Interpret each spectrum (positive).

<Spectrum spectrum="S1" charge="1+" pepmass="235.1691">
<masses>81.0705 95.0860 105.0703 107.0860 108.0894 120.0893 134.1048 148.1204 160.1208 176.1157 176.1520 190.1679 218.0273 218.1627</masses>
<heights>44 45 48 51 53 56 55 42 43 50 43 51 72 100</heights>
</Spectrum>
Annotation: Fragments with one fitting formula: 107.0860 C8H11+, 105.0703 C8H9+, 95.0860 C7H11+. RT 9.8 min.

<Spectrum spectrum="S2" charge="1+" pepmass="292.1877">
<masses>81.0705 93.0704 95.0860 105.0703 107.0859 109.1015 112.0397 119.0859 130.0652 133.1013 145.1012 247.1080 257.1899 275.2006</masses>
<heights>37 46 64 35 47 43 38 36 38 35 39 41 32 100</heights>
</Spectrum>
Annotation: Fragments with one fitting formula: 107.0859 C8H11+, 95.0860 C7H11+, 93.0704 C7H9+. RT 9.8 min.

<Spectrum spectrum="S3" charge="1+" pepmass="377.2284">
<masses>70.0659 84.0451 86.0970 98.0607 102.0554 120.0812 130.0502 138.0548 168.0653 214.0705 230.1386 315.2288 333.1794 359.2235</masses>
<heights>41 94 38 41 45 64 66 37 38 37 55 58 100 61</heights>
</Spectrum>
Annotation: Fragments with one fitting formula: 130.0502 C5H8NO3+, 120.0812 C8H10N+, 84.0451 C4H6NO+. RT 9.8 min.

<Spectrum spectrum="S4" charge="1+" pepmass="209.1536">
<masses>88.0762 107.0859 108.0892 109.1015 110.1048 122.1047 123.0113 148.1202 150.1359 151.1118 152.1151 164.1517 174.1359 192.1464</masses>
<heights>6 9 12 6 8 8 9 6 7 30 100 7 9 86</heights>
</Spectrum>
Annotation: Ion C13H21O2+, likely [M+H]+ of C13H20O2; structure open. Some main peaks are unassigned, so the spectrum may be mixed. RT 9.8 min.

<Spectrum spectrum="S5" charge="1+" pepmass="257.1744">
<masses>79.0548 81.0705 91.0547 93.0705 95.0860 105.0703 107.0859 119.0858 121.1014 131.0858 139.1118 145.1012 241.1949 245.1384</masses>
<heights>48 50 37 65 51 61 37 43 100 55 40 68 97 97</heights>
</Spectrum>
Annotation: Fragments with one fitting formula: 121.1014 C9H13+, 95.0860 C7H11+, 93.0705 C7H9+. RT 9.9 min.

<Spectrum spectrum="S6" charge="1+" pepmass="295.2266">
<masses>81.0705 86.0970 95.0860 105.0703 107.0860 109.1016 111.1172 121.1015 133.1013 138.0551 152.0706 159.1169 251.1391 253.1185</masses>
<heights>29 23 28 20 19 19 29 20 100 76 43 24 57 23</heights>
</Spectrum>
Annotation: Fragments with one fitting formula: 133.1013 C10H13+, 111.1172 C8H15+, 81.0705 C6H9+. RT 9.9 min.

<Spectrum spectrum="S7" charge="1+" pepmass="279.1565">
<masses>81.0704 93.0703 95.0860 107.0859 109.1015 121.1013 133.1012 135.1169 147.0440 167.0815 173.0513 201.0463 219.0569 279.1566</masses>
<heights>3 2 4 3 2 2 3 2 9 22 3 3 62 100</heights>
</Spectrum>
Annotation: Ion formula probably C14H24NaO4+. A better scan would help confirm this. RT 9.9 min.

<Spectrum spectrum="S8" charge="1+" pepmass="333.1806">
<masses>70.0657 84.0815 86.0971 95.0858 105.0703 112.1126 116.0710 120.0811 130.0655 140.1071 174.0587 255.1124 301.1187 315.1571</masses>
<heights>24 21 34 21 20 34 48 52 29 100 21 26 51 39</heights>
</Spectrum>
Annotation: Assigned ions: 140.1071 C8H14NO+, 130.0655 C9H8N+, 120.0811 C8H10N+, 116.0710 C5H10NO2+, 112.1126 C7H14N+, 86.0971 C5H12N+. Ion C18H25N2O4+, likely [M+H]+ of C18H24N2O4; structure open. RT 9.9 min.

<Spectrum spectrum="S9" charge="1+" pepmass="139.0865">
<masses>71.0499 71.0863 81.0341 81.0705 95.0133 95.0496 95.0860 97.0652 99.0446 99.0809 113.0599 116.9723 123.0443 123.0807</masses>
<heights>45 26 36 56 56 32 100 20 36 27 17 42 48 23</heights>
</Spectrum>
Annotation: Peaks explained: 99.0809 C6H11O+, 95.0496 C6H7O+, 81.0705 C6H9+, 81.0341 C5H5O+, 71.0863 C5H11+, 71.0499 C4H7O+. Ion formula probably C7H11N2O+. RT 10.0 min.

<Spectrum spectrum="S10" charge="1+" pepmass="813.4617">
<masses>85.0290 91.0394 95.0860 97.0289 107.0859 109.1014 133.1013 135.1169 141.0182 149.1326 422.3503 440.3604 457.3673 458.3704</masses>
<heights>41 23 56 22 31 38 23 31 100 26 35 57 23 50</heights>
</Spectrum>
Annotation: Fragment formulas: 141.0182 C6H5O4+, 95.0860 C7H11+, 85.0290 C4H5O2+. [M+H]+ of C42H68O15; a weak lead is Kudzusaponin SA1, CC1(C)CC2C3=CCC4C5(C)CCC(OC6OC(C(=O)O)C(O)C(O)C6OC6OC(CO)C(O)C(O)C6O)C(C)(CO)C5CCC4(C)C3(C)CCC2(C)C(O)C1O or something close to it. RT 10.0 min.

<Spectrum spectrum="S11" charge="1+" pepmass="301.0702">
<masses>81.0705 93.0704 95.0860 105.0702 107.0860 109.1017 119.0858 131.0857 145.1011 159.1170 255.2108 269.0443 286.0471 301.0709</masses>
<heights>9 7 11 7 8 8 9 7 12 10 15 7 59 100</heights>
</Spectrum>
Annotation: Losses from the precursor: CH4O to 269.0443. Peaks explained: 269.0443 C15H9O5+, 105.0702 C8H9+. Ion formula probably C16H13O6+. RT 10.0 min.

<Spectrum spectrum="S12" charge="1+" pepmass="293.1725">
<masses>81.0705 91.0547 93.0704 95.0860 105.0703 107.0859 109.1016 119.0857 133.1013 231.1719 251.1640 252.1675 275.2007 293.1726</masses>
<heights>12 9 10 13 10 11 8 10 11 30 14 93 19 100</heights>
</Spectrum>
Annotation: Ion formula probably C15H26NaO4+. This spectrum alone may not be enough to confirm it. RT 10.1 min.

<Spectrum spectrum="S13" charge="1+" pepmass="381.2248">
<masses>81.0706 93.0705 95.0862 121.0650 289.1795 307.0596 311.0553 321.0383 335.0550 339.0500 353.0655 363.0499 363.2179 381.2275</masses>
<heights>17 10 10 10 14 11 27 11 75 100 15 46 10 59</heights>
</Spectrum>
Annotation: Fragments with one fitting formula: 121.0650 C8H9O+, 95.0862 C7H11+, 81.0706 C6H9+. RT 10.1 min.

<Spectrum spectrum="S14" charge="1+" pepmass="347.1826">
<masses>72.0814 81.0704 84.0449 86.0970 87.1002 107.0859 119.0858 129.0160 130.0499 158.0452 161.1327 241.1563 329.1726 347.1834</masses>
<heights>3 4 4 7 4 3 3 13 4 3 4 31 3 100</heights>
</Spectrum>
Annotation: Losses from the precursor: H2O to 329.1726. Fragments with one fitting formula: 161.1327 C12H17+, 86.0970 C5H12N+, 84.0449 C4H6NO+. RT 10.2 min.

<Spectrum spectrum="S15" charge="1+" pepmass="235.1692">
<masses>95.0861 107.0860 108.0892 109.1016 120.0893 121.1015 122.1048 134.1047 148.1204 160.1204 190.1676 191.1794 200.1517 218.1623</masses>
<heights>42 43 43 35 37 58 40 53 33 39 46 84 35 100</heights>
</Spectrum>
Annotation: Losses from the precursor: CO2 to 191.1794. Fragments with one fitting formula: 121.1015 C9H13+, 107.0860 C8H11+, 95.0861 C7H11+. RT 10.2 min.

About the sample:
Source: Streptomyces clavuligerus
Strain: ATCC 27064
Data set: Streptomyces clavuligerus Lab
MassIVE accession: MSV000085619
